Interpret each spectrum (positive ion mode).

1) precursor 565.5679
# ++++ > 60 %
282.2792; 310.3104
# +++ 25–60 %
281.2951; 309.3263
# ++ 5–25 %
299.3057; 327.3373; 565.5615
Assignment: Not annotated. Elutes at 12.2 min.

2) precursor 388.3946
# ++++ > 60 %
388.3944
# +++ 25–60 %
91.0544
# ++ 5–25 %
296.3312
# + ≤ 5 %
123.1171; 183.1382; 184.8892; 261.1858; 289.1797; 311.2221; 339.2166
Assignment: By mass alone: 123.1171 C9H15+, 91.0544 C7H7+. Commonly read as 91.0544 (benzyl or tropylium), though other structures fit. Elutes at 12.2 min.

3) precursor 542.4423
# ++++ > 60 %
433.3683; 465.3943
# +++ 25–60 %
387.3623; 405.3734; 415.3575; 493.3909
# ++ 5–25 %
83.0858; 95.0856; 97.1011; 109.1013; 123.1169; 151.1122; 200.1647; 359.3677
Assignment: By mass alone: 151.1122 C10H15O+, 123.1169 C9H15+, 109.1013 C8H13+, 97.1011 C7H13+, 95.0856 C7H11+, 83.0858 C6H11+. Elutes at 12.2 min.

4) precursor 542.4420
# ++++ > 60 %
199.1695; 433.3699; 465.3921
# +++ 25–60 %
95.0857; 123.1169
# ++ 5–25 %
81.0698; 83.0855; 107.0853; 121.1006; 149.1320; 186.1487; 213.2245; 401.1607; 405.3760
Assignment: By mass alone: 123.1169 C9H15+, 107.0853 C8H11+, 95.0857 C7H11+, 83.0855 C6H11+, 81.0698 C6H9+. Elutes at 12.3 min.

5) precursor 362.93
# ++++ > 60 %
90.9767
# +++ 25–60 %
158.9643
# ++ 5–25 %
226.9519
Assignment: Likely salt cluster ion: C2H9O10SNa6+. (p = 0.97). Elutes at 12.5 min.

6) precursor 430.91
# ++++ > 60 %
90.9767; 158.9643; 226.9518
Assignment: Reads as inorganic or metal-containing ion. (p = 0.80). Elutes at 12.5 min.

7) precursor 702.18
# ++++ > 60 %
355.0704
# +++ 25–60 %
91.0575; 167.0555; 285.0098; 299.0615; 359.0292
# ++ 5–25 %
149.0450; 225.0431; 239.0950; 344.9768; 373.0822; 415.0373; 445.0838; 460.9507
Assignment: Reads as siloxane background ion. (p = 0.95). Elutes at 12.5 min.

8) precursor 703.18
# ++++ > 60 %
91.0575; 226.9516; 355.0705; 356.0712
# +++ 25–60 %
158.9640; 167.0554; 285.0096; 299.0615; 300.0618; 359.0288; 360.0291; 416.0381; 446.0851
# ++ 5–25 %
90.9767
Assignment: Not annotated. Elutes at 12.6 min.

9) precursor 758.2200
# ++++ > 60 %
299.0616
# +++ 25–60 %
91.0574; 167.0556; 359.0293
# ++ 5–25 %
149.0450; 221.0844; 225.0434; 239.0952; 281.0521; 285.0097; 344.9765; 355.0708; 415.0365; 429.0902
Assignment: Reads as siloxane background ion. (p = 0.95). Elutes at 12.6 min.

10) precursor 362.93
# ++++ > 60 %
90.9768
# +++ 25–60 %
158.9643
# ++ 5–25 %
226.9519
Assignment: Likely salt cluster ion: C2H9O10SNa6+. (p = 0.97). Elutes at 12.6 min.

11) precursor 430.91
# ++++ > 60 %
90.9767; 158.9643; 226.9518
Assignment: Reads as inorganic or metal-containing ion. (p = 0.80). Elutes at 12.6 min.

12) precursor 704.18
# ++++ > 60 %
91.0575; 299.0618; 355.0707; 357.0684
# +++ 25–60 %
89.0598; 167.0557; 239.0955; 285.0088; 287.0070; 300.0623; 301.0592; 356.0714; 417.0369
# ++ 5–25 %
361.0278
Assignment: By mass alone: 89.0598 C4H9O2+. Commonly read as 89.0598 (polyethylene glycol unit), though other structures fit. Elutes at 12.6 min.

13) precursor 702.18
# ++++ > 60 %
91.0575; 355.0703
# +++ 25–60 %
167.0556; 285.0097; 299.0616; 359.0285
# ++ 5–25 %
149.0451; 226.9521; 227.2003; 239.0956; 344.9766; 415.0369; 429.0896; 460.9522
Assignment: Reads as siloxane background ion. (p = 0.95). Elutes at 12.6 min.

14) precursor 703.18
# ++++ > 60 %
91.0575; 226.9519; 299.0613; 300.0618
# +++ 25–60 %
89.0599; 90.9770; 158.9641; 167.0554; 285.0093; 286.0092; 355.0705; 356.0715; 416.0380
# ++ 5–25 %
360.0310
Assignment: By mass alone: 89.0599 C4H9O2+. Commonly read as 89.0599 (polyethylene glycol unit), though other structures fit. Elutes at 12.7 min.

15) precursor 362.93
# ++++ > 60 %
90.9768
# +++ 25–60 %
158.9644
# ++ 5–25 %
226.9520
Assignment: Likely salt cluster ion: C2H9O10SNa6+. (p = 0.97). Elutes at 12.7 min.

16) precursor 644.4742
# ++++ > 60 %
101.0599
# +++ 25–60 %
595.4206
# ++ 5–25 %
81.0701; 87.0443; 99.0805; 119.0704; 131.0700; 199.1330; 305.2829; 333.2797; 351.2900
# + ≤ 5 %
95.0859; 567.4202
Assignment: By mass alone: 131.0700 C6H11O3+, 119.0704 C5H11O3+, 101.0599 C5H9O2+, 99.0805 C6H11O+, 87.0443 C4H7O2+, 81.0701 C6H9+. Elutes at 12.7 min.

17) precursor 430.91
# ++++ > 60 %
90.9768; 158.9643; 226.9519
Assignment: Reads as inorganic or metal-containing ion. (p = 0.80). Elutes at 12.7 min.

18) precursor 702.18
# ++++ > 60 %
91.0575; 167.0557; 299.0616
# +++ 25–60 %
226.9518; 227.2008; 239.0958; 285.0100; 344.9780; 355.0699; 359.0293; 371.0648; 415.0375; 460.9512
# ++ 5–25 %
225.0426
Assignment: Reads as siloxane background ion. (p = 0.95). Elutes at 12.8 min.

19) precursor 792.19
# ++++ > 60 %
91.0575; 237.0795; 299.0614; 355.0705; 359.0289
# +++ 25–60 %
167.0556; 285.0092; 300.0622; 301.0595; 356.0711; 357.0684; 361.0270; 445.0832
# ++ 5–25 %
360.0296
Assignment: Reads as siloxane background ion. (p = 0.95). Elutes at 12.8 min.

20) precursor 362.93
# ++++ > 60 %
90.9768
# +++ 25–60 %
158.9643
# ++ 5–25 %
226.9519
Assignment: Likely salt cluster ion: C2H9O10SNa6+. (p = 0.97). Elutes at 12.8 min.

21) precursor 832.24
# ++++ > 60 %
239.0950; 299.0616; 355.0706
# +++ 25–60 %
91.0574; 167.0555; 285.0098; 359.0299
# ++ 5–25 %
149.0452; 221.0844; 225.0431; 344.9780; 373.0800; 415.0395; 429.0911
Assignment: Reads as siloxane background ion. (p = 0.95). Elutes at 12.8 min.

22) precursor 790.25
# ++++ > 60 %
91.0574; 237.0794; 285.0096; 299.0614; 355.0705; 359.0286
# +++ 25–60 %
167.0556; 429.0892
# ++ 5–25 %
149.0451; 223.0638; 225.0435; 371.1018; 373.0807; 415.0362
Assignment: Reads as siloxane background ion. (p = 0.95). Elutes at 12.8 min.

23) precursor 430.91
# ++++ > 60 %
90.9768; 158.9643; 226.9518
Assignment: Reads as inorganic or metal-containing ion. (p = 0.80). Elutes at 12.8 min.

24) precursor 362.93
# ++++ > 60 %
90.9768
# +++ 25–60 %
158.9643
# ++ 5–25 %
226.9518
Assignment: Likely salt cluster ion: C2H9O10SNa6+. (p = 0.97). Elutes at 12.9 min.

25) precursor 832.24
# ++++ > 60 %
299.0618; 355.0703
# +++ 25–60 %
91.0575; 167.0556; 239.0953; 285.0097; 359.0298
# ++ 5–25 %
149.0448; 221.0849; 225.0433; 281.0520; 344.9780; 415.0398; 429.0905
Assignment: Reads as siloxane background ion. (p = 0.95). Elutes at 12.9 min.

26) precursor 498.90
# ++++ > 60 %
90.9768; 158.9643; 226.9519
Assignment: Likely salt cluster ion: C7H3O10F6Na6+. (p = 0.96). Elutes at 13.0 min.

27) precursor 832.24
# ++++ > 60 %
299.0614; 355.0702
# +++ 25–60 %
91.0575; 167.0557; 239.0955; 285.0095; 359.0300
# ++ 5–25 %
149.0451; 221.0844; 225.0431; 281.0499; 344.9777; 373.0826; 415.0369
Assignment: Reads as siloxane background ion. (p = 0.95). Elutes at 13.0 min.

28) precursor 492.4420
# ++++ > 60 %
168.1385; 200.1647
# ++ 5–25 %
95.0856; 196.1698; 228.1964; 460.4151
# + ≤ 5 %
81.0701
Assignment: By mass alone: 168.1385 C10H18NO+, 95.0856 C7H11+. Elutes at 13.0 min.

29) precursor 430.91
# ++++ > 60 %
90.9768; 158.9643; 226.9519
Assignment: Reads as inorganic or metal-containing ion. (p = 0.80). Elutes at 13.1 min.

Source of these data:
Source given for the study: environmental samples
Instrument: Q Exactive
Extract: solid-phase extraction (PPL)
Setting: coral reef, Moorea
Material: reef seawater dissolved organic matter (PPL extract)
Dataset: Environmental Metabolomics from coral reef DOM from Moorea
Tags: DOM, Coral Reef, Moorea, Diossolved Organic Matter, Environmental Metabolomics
